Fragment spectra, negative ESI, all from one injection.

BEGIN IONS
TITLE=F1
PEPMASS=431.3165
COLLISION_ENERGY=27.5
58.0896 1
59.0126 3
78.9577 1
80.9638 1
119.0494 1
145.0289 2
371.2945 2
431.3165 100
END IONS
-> Tentative composition C27H43O4-.

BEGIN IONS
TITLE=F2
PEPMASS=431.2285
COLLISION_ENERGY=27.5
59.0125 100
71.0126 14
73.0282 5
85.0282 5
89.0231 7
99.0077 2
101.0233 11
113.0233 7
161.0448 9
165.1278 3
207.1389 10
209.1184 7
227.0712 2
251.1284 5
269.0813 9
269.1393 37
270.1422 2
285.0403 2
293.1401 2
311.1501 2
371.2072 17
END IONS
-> Tentative composition C21H35O9-. This spectrum alone may not be enough to confirm it.

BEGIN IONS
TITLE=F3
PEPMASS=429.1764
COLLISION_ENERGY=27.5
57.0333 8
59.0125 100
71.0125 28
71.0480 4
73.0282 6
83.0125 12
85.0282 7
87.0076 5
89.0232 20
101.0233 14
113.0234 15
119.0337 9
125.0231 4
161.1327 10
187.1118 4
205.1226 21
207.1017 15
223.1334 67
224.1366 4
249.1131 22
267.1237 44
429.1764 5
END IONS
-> Tentative composition C20H29O10-. This spectrum alone may not be enough to confirm it.

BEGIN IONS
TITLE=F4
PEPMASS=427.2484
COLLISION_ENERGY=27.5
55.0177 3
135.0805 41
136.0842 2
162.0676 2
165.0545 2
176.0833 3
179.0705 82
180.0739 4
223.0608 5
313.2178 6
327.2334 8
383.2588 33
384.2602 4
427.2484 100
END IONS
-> Ion C26H35O5-, likely [M-H]- of C26H36O5; structure open.

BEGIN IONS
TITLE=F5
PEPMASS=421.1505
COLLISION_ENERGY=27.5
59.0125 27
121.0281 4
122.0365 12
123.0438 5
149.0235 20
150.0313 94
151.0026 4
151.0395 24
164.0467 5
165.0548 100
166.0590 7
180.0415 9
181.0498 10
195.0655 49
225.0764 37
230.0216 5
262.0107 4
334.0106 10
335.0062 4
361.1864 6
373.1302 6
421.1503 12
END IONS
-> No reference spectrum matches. No formula scored well. By mass alone: 150.0313 C6H4N3O2-, 122.0365 C5H4N3O-.

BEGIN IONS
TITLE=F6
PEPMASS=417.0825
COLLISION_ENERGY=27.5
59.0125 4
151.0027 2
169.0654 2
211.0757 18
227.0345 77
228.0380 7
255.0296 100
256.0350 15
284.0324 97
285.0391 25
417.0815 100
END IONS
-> [M-H]- of C20H18O10; probably Juglanin, O=c1c(OC2OC(CO)C(O)C2O)c(-c2ccc(O)cc2)oc2cc(O)cc(O)c12 or a near isomer.
Chance of each structure for C20H18O10 [M-H]-: Juglanin, O=c1c(OC2OC(CO)C(O)C2O)c(-c2ccc(O)cc2)oc2cc(O)cc(O)c12: 20%; Kaempferol-3-O-arabinoside, O=c1c(OC2OCC(O)C(O)C2O)c(-c2ccc(O)cc2)oc2cc(O)cc(O)c12: 14%; something else: 66%
Fragment ions: 211.0757 C14H11O2-; 227.0345 C13H7O4-; 284.0324 C15H8O6-•; 417.0815 precursor

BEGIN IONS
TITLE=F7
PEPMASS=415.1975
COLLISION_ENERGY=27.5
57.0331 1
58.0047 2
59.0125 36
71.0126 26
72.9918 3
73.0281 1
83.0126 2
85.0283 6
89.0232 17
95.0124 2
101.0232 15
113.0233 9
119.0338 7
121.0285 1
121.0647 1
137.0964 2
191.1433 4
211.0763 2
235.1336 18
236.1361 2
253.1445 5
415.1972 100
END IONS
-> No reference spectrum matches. Tentative formulas, best first: C21H27N4O5- (score 0.10, explains 94%). Mass differences fit C6H10O5 to 253.1445, C6H12O6 to 235.1336.

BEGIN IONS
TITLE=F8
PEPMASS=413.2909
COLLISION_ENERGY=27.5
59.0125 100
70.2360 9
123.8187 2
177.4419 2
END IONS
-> Ion C23H41O6-, likely [M-H]- of C23H42O6; structure open.

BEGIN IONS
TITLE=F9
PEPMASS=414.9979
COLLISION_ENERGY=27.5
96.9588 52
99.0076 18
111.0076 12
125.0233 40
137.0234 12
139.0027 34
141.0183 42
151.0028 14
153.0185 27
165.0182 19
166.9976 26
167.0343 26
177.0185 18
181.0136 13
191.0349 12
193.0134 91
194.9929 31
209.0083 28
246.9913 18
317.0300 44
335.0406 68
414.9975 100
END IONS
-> Tentative composition C15H11O12S-.
Chance of each structure for C15H12O12S [M-H]-: O=C1c2c(cc(O)c(O)c2O)OC(c2ccc(O)c(O)c2O)C1OS(=O)(=O)O: 32%; something else: 68%
Fragment ions: 153.0185 C7H5O4-; 167.0343 C8H7O4-; 177.0185 C9H5O4-; 181.0136 C8H5O5-; 191.0349 C10H7O4-; 193.0134 C9H5O5-; 209.0083 C9H5O6-; 246.9913 C8H7O7S-; 317.0300 C15H9O8- (H2O4S lost); 335.0406 C15H11O9- (SO3 lost); 414.9975 precursor

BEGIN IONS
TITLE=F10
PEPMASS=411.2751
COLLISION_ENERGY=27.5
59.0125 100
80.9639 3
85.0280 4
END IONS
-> Ion C23H39O6-, likely [M-H]- of C23H40O6; structure open.

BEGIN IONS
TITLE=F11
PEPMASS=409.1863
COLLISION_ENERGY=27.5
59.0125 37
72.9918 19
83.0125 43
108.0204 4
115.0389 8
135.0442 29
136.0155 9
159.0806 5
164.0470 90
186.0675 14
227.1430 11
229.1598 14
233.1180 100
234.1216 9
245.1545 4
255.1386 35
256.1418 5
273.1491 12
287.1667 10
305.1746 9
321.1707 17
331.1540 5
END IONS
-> Tentative composition C21H29O8-.
Fragment ions: 164.0470 C9H8O3-•; 229.1598 C16H21O-; 233.1180 C14H17O3-; 255.1386 C17H19O2-; 273.1491 C17H21O3-; 321.1707 C18H25O5- (C3H4O3 lost)

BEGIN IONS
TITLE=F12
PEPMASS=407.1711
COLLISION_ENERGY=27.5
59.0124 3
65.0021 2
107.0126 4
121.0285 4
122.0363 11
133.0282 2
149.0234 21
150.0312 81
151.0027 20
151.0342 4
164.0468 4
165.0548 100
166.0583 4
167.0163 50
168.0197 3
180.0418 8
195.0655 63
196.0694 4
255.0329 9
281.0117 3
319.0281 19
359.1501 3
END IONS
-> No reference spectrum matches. No formula scored well. By mass alone: 150.0312 C6H4N3O2-, 122.0363 C5H4N3O-.

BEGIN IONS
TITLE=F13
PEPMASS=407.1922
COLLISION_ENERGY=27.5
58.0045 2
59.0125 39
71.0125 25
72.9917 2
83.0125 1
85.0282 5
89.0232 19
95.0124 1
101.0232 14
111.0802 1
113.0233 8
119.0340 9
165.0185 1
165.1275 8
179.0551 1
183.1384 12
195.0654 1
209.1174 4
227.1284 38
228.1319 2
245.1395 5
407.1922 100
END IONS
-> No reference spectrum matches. Tentative formulas, best first: C19H27N4O6- (score 0.12, explains 88%). Mass differences fit C6H10O5 to 245.1395, C6H12O6 to 227.1284.

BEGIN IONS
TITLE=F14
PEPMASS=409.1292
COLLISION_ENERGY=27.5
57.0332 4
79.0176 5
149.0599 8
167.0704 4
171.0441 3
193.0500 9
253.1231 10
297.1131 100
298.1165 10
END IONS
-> Tentative composition C23H21O7-.
Fragment ions: 193.0500 C10H9O4-; 253.1231 C17H17O2-; 297.1131 C18H17O4-

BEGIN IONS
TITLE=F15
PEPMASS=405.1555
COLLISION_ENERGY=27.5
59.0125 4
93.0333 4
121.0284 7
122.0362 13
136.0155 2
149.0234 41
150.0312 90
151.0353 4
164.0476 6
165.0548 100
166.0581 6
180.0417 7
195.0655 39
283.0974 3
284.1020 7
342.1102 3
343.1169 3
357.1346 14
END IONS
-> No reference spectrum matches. No formula scored well. By mass alone: 150.0312 C6H4N3O2-, 122.0362 C5H4N3O-.

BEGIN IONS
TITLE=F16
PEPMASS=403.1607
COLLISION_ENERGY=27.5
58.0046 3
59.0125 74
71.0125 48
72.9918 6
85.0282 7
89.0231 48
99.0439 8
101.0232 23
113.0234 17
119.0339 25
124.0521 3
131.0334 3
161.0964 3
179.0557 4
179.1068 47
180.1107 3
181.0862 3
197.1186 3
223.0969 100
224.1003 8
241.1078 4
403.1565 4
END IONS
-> Tentative composition C18H27O10-. This spectrum alone may not be enough to confirm it.

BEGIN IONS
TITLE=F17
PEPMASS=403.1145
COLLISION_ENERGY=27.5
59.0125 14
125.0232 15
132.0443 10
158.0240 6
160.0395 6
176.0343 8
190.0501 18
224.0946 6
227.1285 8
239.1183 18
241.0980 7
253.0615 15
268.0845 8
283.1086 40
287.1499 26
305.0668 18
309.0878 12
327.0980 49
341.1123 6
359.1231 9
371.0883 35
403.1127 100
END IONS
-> Ion C19H19N2O8-, likely [M-H]- of C19H20N2O8; structure open.
Fragment ions: 190.0501 C10H8NO3-; 239.1183 C15H15N2O-; 241.0980 C14H13N2O2-; 253.0615 C14H9N2O3-; 283.1086 C16H15N2O3-; 305.0668 C15H13O7- (C4H6N2O lost); 309.0878 C17H13N2O4- (C2H6O4 lost); 327.0980 C17H15N2O5- (C2H4O3 lost); 371.0883 C18H15N2O7- (CH4O lost); 403.1127 precursor

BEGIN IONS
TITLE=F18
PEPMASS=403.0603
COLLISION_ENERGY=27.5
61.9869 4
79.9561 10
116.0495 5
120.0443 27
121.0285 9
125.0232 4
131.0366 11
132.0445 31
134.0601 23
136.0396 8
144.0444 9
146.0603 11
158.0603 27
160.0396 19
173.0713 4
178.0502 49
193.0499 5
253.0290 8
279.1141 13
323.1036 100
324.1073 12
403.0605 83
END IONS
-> Tentative composition C18H15N2O7S-.
Fragment ions: 136.0396 C7H6NO2-; 146.0603 C9H8NO-; 158.0603 C10H8NO-; 160.0396 C9H6NO2-; 173.0713 C10H9N2O-; 178.0502 C9H8NO3-; 193.0499 C10H9O4-; 253.0290 C10H9N2O4S-; 279.1141 C17H15N2O2-; 323.1036 C18H15N2O4- (SO3 lost); 403.0605 precursor

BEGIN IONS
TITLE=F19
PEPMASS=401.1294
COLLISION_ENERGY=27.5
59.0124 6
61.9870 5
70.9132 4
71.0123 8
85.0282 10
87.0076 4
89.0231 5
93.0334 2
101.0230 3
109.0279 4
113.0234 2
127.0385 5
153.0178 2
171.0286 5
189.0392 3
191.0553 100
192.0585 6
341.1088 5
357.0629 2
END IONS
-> Tentative composition C14H25O13-.
Fragment ions: 191.0553 C7H11O6-; 341.1088 C12H21O11- (C2H4O2 lost)

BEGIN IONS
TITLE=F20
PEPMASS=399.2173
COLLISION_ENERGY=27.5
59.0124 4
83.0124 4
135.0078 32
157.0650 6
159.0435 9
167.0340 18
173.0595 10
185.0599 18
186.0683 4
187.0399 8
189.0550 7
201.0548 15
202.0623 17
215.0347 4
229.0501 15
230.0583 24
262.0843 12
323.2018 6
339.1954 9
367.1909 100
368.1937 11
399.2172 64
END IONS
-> Ion C24H31O5-, likely [M-H]- of C24H32O5; structure open.
Chance of each structure for C24H32O5 [M-H]-: Mexrenone, COC(=O)C1CC2=CC(=O)CCC2(C)C2CCC3(C)C(CCC34CCC(=O)O4)C12: 14%; something else: 86%
Fragment ions: 157.0650 C11H9O-; 187.0399 C11H7O3-; 189.0550 C11H9O3-; 215.0347 C12H7O4-; 229.0501 C13H9O4-; 230.0583 C13H10O4-•; 262.0843 C14H14O5-•; 323.2018 C22H27O2- (C2H4O3 lost); 367.1909 C23H27O4- (CH4O lost); 399.2172 precursor

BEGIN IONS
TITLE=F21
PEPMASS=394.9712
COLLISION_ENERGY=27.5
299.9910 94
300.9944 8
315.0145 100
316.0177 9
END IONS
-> [M-H]- of C15H8O11S; a weak lead is COc1c(O)cc2c(=O)oc3c(O)c(OS(=O)(=O)O)cc4c(=O)oc1c2c34 or something close to it. Likely class: Tannins.
Chance of each structure for C15H8O11S [M-H]-: COc1c(O)cc2c(=O)oc3c(O)c(OS(=O)(=O)O)cc4c(=O)oc1c2c34: 4%; COc1cc(=O)c2oc(O)c3c(O)cc(=O)c4oc(OS(=O)(=O)O)c1c2c34: 4%; COc1cc2c(=O)oc3c(O)c(OS(=O)(=O)O)cc4c(=O)oc(c1O)c2c34 (in silico): 4%; something else: 88%

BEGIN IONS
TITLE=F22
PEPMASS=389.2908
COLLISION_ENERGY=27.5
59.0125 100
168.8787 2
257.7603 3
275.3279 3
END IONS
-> Ion C21H41O6-, likely [M-H]- of C21H42O6; structure open.

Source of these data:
Study organism: Morella rubra
MS platform: Q Exactive
Project: Reference metabolome of Morella rubra, several tissues, redundant spectra removed
